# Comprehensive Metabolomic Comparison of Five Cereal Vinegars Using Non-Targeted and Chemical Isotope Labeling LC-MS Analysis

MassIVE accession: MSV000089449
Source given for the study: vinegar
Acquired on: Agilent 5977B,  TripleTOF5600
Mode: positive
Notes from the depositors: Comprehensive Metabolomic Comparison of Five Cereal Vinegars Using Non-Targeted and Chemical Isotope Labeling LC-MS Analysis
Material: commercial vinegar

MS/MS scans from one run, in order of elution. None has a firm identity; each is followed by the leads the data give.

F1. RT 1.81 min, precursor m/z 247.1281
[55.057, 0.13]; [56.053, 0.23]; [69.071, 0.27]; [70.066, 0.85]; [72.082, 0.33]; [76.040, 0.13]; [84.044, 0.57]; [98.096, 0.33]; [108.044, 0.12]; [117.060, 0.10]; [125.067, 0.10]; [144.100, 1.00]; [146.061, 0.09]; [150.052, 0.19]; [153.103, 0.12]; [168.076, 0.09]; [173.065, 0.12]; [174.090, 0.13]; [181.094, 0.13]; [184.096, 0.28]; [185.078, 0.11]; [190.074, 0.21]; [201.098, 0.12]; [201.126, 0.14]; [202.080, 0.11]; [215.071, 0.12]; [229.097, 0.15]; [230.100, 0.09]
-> Fragments with one fitting formula: 98.096 C6H12N+, 76.040 C2H6NO2+.

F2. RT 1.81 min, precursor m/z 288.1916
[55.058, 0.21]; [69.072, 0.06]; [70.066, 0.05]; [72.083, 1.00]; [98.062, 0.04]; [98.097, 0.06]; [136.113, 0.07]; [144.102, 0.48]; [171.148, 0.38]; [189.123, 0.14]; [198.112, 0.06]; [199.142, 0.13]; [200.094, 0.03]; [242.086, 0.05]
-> Best ion formula, uncertain: C13H26N3O4+. Much of the strong signal is not assigned to this ion.

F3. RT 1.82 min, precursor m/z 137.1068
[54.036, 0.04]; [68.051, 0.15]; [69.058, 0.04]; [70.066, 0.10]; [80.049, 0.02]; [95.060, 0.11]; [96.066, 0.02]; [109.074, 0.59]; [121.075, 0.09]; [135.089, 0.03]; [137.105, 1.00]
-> Neutral losses: C3H6 to 95.060. Fragments with one fitting formula: 95.060 C5H7N2+, 70.066 C4H8N+. Commonly read as 70.066 (proline immonium), though other structures fit.

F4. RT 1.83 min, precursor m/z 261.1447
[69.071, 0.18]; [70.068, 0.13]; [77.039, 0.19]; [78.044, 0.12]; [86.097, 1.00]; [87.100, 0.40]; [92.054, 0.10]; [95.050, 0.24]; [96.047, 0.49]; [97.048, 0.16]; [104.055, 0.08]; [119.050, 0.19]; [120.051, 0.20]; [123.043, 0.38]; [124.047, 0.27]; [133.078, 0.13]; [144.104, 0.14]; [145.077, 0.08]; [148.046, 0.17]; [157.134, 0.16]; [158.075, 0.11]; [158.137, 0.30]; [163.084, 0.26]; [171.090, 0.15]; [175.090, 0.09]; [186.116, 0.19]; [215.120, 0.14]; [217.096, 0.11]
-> The ion is C11H21N2O5+. A better scan would help confirm this.

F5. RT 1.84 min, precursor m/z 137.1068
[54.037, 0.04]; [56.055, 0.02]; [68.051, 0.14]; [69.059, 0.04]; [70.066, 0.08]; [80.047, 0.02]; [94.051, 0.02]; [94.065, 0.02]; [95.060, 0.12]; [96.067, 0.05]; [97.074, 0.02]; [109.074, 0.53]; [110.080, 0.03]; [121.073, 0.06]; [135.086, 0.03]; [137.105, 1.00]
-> Neutral losses: C3H6 to 95.060. Fragments with one fitting formula: 95.060 C5H7N2+, 70.066 C4H8N+, 68.051 C4H6N+.

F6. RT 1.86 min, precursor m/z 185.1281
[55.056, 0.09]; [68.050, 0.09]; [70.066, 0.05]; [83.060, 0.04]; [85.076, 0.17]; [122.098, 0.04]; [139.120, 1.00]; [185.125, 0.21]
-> Fragments with one fitting formula: 85.076 C4H9N2+, 68.050 C4H6N+.

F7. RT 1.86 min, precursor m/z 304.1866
[69.073, 0.07]; [70.067, 0.05]; [72.084, 0.05]; [86.098, 1.00] <C5H12N+>; [100.075, 0.05] <C5H10NO+>; [102.055, 0.04] <C4H8NO2+>; [120.067, 0.04] <C4H10NO3+>; [141.107, 0.06]; [143.117, 0.31] <C7H15N2O+>; [156.098, 0.04]; [157.075, 0.05] <C10H9N2+>; [157.134, 0.57] <C8H17N2O+>; [171.108, 0.04]; [173.087, 0.06]; [176.079, 0.04]; [185.126, 0.12]; [194.068, 0.04]; [198.091, 0.05]; [201.122, 0.14]; [209.133, 0.06]; [215.138, 0.06] <C10H19N2O3+>; [231.106, 0.03]; [233.148, 0.05]; [260.126, 0.07] <C10H18N3O5+>; [273.101, 0.05]; [286.095, 0.08]; [286.163, 0.04]; [304.188, 0.04] <C13H26N3O5+ (precursor)>
-> Best ion formula, uncertain: C13H26N3O5+. The call may need more than this one scan. (p = 0.50)

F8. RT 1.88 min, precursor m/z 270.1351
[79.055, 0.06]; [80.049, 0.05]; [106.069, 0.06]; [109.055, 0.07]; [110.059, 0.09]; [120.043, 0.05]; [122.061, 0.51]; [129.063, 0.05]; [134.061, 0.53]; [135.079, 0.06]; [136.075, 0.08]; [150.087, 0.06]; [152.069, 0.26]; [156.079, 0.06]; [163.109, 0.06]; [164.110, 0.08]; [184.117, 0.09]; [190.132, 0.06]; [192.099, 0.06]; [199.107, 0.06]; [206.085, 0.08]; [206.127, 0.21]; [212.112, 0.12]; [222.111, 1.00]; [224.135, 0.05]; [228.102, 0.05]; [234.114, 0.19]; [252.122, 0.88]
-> Neutral losses: 2 H2O to 234.114. Formula candidates: C13H20NO5+, score 0.66. Top candidate: [M+H]+ of C13H19NO5. If C13H20NO5+: peaks explained: 252.122 C13H18NO4+, 234.114 C13H16NO3+, 222.111 C12H16NO3+, 136.075 C8H10NO+, 134.061 C8H8NO+, 122.061 C7H8NO+, 110.059 C6H8NO+, 80.049 C5H6N+, 79.055 C6H7+.

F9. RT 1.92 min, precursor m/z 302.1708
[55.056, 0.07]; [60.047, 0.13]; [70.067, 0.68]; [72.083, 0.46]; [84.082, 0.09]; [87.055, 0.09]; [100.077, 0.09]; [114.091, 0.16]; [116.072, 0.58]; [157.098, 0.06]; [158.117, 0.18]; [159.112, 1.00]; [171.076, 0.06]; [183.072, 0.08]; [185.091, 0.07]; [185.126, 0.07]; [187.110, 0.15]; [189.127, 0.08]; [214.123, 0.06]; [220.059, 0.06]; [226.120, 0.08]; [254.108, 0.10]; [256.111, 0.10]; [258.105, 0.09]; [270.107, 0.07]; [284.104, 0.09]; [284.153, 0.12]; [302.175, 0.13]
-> Fragments with one fitting formula: 87.055 C3H7N2O+.

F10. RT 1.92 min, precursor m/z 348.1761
[60.048, 0.10]; [72.082, 0.14]; [86.098, 0.53]; [87.057, 0.11]; [116.066, 0.06]; [122.058, 0.07]; [130.052, 0.16] <C8H6N2+•>; [148.060, 0.16] <C5H10NO4+>; [158.057, 0.09] <C5H8N3O3+>; [166.086, 0.07] <C9H12NO2+>; [173.075, 0.11]; [173.129, 1.00] <C8H17N2O2+>; [184.098, 0.05] <C9H14NO3+>; [185.165, 0.06] <C10H21N2O+>; [187.140, 0.08]; [187.171, 0.09]; [192.098, 0.18] <C6H14N3O4+>; [197.130, 0.06] <C10H17N2O2+>; [200.082, 0.08] <C11H10N3O+>; [201.075, 0.06]; [201.124, 0.26] <C9H17N2O3+>; [210.102, 0.06]; [244.108, 0.10] <C13H14N3O2+>; [284.092, 0.09]; [288.124, 0.17]; [302.155, 0.07]; [330.149, 0.17]; [330.177, 0.05]
-> Tentatively Ser-Ile-Glu, CCC(C)C(NC(=O)C(N)CO)C(=O)NC(CCC(=O)O)C(=O)O or a related isomer (C14H25N3O7, [M+H]+). (p = 0.51).
Ranked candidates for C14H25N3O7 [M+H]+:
  0.08 Ser-Ile-Glu, CCC(C)C(NC(=O)C(N)CO)C(=O)NC(CCC(=O)O)C(=O)O
  0.06 Ser-Leu-Glu, CC(C)CC(NC(=O)C(N)CO)C(=O)NC(CCC(=O)O)C(=O)O
  0.86 something else

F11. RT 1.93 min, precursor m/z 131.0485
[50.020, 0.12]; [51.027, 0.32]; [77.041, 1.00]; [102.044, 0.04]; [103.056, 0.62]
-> Best ion formula, uncertain: C9H7O+. The call may need more than this one scan. Much of the strong signal is not assigned to this ion.

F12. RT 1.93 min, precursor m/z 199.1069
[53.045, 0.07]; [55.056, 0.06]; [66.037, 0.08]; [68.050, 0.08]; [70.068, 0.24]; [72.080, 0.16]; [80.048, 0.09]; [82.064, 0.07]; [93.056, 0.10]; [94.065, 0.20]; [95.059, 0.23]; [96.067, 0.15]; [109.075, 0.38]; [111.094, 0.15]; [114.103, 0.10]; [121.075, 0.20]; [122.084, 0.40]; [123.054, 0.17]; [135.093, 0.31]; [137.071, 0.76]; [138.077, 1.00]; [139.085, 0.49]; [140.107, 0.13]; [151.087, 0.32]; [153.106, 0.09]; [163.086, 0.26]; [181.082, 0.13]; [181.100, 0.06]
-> The ion is C9H15N2O3+. This ion alone may not settle the call.

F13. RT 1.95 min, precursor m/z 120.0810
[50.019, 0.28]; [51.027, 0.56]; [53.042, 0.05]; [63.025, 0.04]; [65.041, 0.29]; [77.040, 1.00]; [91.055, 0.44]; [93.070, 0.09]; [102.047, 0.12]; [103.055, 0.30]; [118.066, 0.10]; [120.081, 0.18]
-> The ion is C8H10N+. May be an in-source fragment. Much of the strong signal is not assigned to this ion.

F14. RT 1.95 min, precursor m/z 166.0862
[50.019, 0.12]; [51.027, 0.24]; [53.042, 0.08]; [65.041, 0.14]; [77.040, 0.72]; [78.047, 0.04]; [79.056, 0.51]; [80.051, 0.04]; [91.055, 0.68] <C7H7+>; [93.071, 0.28] <C7H9+>; [102.047, 0.20] <C8H6+•>; [103.055, 1.00] <C8H7+>; [107.050, 0.08] <C7H7O+>; [118.066, 0.20] <C8H8N+>; [119.073, 0.09]; [120.081, 0.58] <C8H10N+>; [131.050, 0.05] <C9H7O+>; [166.086, 0.03] <C9H12NO2+ (precursor)>
-> [M+H]+ of C9H11NO2; probably Phenylalanine, NC(Cc1ccccc1)C(=O)O or a near isomer. (p = 0.73).
Ranked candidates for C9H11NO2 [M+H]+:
  0.44 Phenylalanine, NC(Cc1ccccc1)C(=O)O
  0.56 something else

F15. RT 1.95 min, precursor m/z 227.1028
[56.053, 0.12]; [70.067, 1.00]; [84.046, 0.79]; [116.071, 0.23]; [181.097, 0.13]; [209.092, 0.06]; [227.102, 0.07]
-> The ion is C10H15N2O4+. This ion alone may not settle the call.

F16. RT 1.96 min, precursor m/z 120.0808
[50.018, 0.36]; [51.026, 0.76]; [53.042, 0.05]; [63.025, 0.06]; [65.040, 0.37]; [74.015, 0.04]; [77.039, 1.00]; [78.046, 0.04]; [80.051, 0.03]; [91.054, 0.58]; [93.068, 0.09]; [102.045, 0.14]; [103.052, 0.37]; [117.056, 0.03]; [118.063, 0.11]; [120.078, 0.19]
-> Best ion formula, uncertain: C8H10N+. May be an in-source fragment.

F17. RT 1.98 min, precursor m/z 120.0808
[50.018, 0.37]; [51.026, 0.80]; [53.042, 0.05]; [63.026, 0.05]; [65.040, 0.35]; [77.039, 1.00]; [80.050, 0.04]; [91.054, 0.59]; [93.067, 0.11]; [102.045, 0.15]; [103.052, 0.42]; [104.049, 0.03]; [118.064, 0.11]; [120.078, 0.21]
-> Best ion formula, uncertain: C8H10N+. May be an in-source fragment.

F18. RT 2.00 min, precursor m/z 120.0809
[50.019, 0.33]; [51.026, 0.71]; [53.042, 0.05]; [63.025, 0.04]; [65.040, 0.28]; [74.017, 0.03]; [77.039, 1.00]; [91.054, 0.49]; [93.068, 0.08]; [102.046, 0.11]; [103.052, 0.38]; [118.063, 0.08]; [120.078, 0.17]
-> Best ion formula, uncertain: C8H10N+. May be an in-source fragment.

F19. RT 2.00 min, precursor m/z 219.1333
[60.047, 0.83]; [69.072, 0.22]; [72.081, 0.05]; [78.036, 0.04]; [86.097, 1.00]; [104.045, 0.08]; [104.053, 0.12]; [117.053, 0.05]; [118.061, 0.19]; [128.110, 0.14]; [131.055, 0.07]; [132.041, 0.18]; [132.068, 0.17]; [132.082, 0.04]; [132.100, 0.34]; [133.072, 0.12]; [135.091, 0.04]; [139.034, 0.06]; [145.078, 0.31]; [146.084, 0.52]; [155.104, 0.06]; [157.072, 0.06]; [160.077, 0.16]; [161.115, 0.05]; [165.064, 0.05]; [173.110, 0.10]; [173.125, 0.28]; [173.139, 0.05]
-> The ion is C9H19N2O4+. A better scan would help confirm this.
